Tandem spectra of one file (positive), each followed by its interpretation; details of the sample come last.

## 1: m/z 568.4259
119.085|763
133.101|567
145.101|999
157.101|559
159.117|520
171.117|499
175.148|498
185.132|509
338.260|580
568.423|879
Ranked ion formulas (unconfirmed): C36H59NO2P+, score 0.14. By mass alone: 171.117 C13H15+, 159.117 C12H15+, 157.101 C12H13+, 145.101 C11H13+, 133.101 C10H13+, 119.085 C9H11+. RT 676 s.

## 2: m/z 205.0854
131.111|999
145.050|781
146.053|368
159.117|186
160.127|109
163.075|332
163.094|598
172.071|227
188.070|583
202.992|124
The ion is C12H13O3+. A better scan would help confirm this. RT 145 s.

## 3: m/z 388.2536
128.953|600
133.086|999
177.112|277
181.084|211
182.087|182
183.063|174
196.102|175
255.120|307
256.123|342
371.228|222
Tentatively Octaethylene glycol, OCCOCCOCCOCCOCCOCCOCCOCCO (C16H34O9, [M+NH4]+). RT 150 s.

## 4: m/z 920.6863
97.101|60 C7H13+
111.117|58 C8H15+
117.091|162 C6H13O2+
131.070|68 C6H11O3+
133.086|999 C6H13O3+
175.096|52 C8H15O4+
177.112|258 C8H17O4+
653.174|85
654.177|72
655.171|97
Ion C46H98NO16+, likely [M+NH4]+ of C46H94O16; structure open. RT 561 s.
Candidates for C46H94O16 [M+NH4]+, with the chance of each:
- CCCCCCCCCCCCCCCCOCCOCCOCCOCCOCCOCCOCCOCCOCCOCCOCCOCCOCCOCCOCCO (0.45)
- not listed (0.55)

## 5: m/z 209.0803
100.112|272
120.982|80
138.992|94
139.123|269
149.023|999 C8H5O3+ loss of C3H8O
149.060|105 C9H9O2+ loss of C2H4O2
181.922|62
182.190|225
191.107|61
192.095|51
Ion formula probably C11H13O4+. RT 233 s.

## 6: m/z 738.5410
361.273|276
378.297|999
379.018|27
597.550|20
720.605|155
The ion is C42H77NO7P+. A better scan would help confirm this. RT 1263 s.

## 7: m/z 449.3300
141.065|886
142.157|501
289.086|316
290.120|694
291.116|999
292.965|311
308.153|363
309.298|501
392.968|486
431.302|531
By mass alone: 141.065 C6H9N2O2+. RT 1779 s.

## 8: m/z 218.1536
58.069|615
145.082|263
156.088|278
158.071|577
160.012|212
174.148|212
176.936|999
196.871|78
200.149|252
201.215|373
Unassigned. RT 217 s.

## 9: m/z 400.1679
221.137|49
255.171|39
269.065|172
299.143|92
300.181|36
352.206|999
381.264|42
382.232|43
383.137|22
The ion is C21H26N3O3S+. A better scan would help confirm this. Some main peaks are unassigned, so the spectrum may be mixed. RT 180 s.

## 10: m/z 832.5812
184.001|999 C3H7NO6P+
522.249|22
648.485|33
649.570|28
771.585|21
772.470|234
773.557|191
Ion C48H83NO8P+, likely [M+H]+ of C48H82NO8P; structure open. A better scan would help confirm this. RT 1119 s.

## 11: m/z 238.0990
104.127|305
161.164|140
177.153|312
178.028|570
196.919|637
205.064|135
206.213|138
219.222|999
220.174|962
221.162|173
Unknown. RT 212 s.

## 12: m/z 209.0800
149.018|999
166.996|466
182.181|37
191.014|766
Ion formula probably C11H13O4+. A better scan would help confirm this. Some main peaks are unassigned, so the spectrum may be mixed. RT 485 s.

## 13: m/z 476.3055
131.070|38
133.086|999 C6H13O3+
175.096|20
177.112|274 C8H17O4+
221.138|37
396.053|27
459.279|63 C20H43O11+ loss of NH3
[M+NH4]+ of C20H42O11, probably decaethylene glycol, OCCOCCOCCOCCOCCOCCOCCOCCOCCOCCO. Likely class: Organooxygen compounds. RT 145 s.
Candidates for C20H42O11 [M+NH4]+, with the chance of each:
- decaethylene glycol, OCCOCCOCCOCCOCCOCCOCCOCCOCCOCCO (0.87)
- not listed (0.13)

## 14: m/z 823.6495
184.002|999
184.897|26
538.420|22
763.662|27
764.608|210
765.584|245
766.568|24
Ion formula probably C46H91N2NaO6P+. The selected precursor is its M+2 isotope peak. RT 1371 s.

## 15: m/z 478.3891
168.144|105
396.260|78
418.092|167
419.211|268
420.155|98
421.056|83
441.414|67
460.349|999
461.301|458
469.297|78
Ion formula probably C29H52NO4+. A better scan would help confirm this. Some main peaks are unassigned, so the spectrum may be mixed. RT 770 s.

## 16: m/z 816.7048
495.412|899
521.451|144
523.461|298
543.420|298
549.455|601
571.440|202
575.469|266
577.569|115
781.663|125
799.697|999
Ion formula probably C51H94NO6+. RT 1587 s.

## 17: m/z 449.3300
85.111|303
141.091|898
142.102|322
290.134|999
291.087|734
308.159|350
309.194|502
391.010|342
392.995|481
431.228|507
By mass alone: 141.091 C8H13O2+. RT 1998 s.

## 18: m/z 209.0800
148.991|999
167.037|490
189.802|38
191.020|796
Reads as magnesium adduct ion (MgC5H17N2O3S+). A better scan would help confirm this. RT 695 s.

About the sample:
Instrument: LTQ Velos ETD
Run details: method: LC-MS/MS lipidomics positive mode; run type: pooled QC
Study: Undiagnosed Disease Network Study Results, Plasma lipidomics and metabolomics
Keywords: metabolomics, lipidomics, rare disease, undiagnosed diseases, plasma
